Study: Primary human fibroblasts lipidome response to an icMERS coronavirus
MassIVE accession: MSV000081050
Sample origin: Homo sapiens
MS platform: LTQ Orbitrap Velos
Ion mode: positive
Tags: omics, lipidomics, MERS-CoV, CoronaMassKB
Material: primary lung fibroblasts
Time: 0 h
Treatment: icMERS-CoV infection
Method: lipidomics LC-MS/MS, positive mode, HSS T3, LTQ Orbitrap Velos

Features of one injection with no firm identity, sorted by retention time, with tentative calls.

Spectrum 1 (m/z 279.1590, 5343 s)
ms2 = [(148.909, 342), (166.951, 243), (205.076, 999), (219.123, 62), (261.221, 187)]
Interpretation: The ion is C16H23O4+. This scan alone may not settle the call. Some main peaks are unassigned, so the spectrum may be mixed.

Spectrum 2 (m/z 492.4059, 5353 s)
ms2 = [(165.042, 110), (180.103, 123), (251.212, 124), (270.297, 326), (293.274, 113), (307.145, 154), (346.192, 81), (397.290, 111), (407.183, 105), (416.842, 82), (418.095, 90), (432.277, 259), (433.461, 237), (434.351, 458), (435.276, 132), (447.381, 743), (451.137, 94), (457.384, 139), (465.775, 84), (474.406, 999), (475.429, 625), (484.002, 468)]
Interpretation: Tentative composition C30H54NO4+. This scan alone may not settle the call. Some main peaks are unassigned, so the spectrum may be mixed.

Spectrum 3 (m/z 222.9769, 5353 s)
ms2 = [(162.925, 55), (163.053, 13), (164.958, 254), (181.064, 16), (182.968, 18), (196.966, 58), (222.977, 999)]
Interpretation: Likely inorganic or metal-containing ion.
